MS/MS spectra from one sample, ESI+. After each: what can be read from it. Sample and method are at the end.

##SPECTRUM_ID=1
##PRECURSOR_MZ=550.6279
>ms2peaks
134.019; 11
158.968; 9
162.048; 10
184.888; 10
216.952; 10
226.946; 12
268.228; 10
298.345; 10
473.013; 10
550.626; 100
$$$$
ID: Ion formula probably C38H80N+. Observed at 628 s.

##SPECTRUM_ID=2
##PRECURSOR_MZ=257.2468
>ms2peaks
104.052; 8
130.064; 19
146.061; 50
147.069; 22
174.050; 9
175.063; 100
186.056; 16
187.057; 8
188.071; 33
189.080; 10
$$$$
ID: Ion formula probably C16H33O2+. This scan alone may not settle the call. Some main peaks are unassigned, so the spectrum may be mixed. Observed at 575 s.

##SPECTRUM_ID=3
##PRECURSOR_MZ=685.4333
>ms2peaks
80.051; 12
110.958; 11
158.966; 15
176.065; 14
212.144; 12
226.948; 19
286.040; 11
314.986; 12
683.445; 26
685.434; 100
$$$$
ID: Composition C42H63NaO4P+; not identified further. This ion alone may not settle the call. Some main peaks are unassigned, so the spectrum may be mixed. Observed at 778 s.

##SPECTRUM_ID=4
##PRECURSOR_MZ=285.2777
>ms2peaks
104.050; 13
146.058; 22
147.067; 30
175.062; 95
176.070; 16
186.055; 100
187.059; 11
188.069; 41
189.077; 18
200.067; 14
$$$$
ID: Not annotated. Observed at 580 s.

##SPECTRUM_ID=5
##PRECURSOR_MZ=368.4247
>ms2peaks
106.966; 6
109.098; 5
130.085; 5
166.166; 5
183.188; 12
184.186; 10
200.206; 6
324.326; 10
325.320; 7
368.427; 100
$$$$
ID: Ion formula probably C25H54N+. This scan alone may not settle the call. Observed at 632 s.

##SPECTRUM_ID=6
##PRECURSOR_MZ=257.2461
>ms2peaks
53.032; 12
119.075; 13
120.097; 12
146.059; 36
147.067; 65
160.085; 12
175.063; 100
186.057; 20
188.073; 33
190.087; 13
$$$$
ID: Unknown. Observed at 533 s.

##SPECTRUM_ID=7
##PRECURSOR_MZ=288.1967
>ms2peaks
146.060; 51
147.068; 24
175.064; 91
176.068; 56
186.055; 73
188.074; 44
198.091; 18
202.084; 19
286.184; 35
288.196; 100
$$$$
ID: Composition C18H26NO2+; not identified further. Some main peaks are unassigned, so the spectrum may be mixed. Observed at 773 s.

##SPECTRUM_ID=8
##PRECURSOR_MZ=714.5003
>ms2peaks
87.045; 8 = C4H7O2+
95.085; 12 = C7H11+
110.103; 8
120.966; 8
125.062; 8
134.984; 8 = C3H4O4P+
398.303; 8 = C19H45NO5P+
575.503; 13
577.516; 100 = C35H70NaO4+
671.454; 9 = C35H69NaO8P+
$$$$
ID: Probably PE 32:0, C37H74NO8P, as [M+Na]+. This ion alone may not settle the call. Observed at 509 s.

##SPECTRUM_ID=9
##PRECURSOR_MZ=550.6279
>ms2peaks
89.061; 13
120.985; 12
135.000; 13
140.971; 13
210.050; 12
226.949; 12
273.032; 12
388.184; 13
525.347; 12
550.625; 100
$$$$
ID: Ion formula probably C38H80N+. Some main peaks are unassigned, so the spectrum may be mixed. Observed at 746 s.

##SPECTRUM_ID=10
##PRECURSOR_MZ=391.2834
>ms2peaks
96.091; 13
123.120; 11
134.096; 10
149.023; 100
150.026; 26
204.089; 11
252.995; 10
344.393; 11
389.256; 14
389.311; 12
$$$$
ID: Ion C24H39O4+, likely [M+H]+ of C24H38O4; structure open. Some main peaks are unassigned, so the spectrum may be mixed. Observed at 591 s.

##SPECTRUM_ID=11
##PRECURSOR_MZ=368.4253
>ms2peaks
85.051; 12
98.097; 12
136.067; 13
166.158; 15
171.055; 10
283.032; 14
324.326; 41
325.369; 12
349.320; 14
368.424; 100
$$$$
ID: Ion formula probably C25H54N+. This scan alone may not settle the call. Observed at 536 s.

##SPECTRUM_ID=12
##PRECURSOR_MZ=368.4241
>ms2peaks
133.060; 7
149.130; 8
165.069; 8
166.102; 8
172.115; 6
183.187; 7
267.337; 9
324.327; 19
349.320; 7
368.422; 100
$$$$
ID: Ion formula probably C25H54N+. This scan alone may not settle the call. Observed at 599 s.

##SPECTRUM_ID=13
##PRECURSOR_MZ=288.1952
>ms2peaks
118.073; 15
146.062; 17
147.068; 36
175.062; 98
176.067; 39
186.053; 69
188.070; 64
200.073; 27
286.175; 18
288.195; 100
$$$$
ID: Composition C18H26NO2+; not identified further. Observed at 745 s.

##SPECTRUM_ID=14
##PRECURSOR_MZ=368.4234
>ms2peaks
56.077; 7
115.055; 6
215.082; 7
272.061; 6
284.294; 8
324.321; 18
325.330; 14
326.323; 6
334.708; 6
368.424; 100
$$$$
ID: Ion formula probably C25H54N+. This scan alone may not settle the call. Observed at 791 s.

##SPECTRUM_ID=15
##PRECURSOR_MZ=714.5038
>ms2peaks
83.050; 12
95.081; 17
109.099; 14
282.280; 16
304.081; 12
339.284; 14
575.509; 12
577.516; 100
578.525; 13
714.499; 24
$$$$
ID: Ion formula probably C39H73NO8P+. This scan alone may not settle the call. Observed at 590 s.

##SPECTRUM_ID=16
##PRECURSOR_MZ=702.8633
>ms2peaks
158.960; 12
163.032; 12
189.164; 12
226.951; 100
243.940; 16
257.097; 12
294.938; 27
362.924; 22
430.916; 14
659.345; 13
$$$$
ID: Probably not a sample metabolite as such: salt cluster ion, C7H14O21P2Na9+. This scan alone may not settle the call. Observed at 788 s.

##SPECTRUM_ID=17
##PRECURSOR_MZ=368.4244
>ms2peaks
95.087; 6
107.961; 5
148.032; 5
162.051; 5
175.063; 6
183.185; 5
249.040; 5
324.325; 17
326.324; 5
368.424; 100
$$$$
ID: Composition C25H54N+; not identified further. This scan alone may not settle the call. Observed at 697 s.

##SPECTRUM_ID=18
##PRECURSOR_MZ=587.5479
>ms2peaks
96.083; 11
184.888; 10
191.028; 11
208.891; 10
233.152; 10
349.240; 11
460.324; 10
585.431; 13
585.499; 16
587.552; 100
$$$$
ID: Ion formula probably C36H72N2NaO2+. This ion alone may not settle the call. Observed at 622 s.

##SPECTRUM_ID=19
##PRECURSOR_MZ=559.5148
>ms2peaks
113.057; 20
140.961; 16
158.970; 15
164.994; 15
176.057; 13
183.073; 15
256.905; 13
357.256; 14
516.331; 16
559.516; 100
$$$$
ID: Ion formula probably C34H68N2NaO2+. This ion alone may not settle the call. Observed at 626 s.

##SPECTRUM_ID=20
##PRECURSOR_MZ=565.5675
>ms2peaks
281.299; 17
282.278; 100 = C18H36NO+
283.288; 14
299.305; 27 = C18H39N2O+
300.307; 11
309.328; 22
310.309; 87 = C20H40NO+
311.315; 25
327.335; 16 = C20H43N2O+
328.337; 15
$$$$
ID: Ion formula probably C36H73N2O2+. Observed at 625 s.
Structure candidates for C36H72N2O2 [M+H]+, most likely first: 21% N-[2-(hexadecanoylamino)ethyl]octadecanamide, CCCCCCCCCCCCCCCCCC(=O)NCCNC(=O)CCCCCCCCCCCCCCC | 11% N-[4-(hexadecanoylamino)butyl]hexadecanamide, CCCCCCCCCCCCCCCC(=O)NCCCCNC(=O)CCCCCCCCCCCCCCC | 68% none of these

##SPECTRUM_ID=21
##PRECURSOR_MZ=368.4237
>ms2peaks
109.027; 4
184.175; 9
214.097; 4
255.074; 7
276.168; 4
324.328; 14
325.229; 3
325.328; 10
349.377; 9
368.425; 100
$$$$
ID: Ion formula probably C25H54N+. This scan alone may not settle the call. Observed at 569 s.

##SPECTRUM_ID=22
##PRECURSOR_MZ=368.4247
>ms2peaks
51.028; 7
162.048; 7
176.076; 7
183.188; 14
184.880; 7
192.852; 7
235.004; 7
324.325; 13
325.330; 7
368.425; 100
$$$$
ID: Ion formula probably C25H54N+. This scan alone may not settle the call. Observed at 728 s.

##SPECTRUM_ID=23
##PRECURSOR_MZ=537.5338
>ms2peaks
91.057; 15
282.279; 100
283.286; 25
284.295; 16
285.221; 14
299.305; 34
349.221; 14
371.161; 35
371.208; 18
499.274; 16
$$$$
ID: Ion formula probably C34H69N2O2+. Observed at 624 s.

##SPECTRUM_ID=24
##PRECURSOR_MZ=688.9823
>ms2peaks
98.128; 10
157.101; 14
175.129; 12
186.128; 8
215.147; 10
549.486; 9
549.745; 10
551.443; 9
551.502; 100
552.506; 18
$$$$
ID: By mass alone: 157.101 C12H13+. Observed at 548 s.

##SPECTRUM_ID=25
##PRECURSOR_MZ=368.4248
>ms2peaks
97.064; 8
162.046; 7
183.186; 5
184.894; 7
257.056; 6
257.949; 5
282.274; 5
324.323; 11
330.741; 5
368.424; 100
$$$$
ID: Ion formula probably C25H54N+. This scan alone may not settle the call. Observed at 760 s.

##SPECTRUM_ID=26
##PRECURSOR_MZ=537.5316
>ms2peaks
134.023; 11
160.058; 11
282.278; 100 = C18H36NO+
283.282; 23
284.290; 11
299.305; 48 = C18H39N2O+
300.308; 12
386.959; 11
431.298; 12
495.474; 11
$$$$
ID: Ion formula probably C34H69N2O2+. This scan alone may not settle the call. Observed at 658 s.
Structure candidates for C34H68N2O2 [M+H]+, most likely first: 27% N-[2-(hexadecanoylamino)ethyl]hexadecanamide, CCCCCCCCCCCCCCCC(=O)NCCNC(=O)CCCCCCCCCCCCCCC | 3% 2-hexyl-N-[2-(2-hexyldecanoylamino)ethyl]decanamide, CCCCCCCCC(CCCCCC)C(=O)NCCNC(=O)C(CCCCCC)CCCCCCCC | 70% none of these

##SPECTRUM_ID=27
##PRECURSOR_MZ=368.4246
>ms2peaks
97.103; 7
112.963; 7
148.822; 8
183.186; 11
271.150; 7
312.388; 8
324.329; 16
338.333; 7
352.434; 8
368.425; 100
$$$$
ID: Ion formula probably C25H54N+. Observed at 663 s.

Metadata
Mass spectrometer: maXis
Run type: blank
Study: CF Strains Todd Hewitt Agar
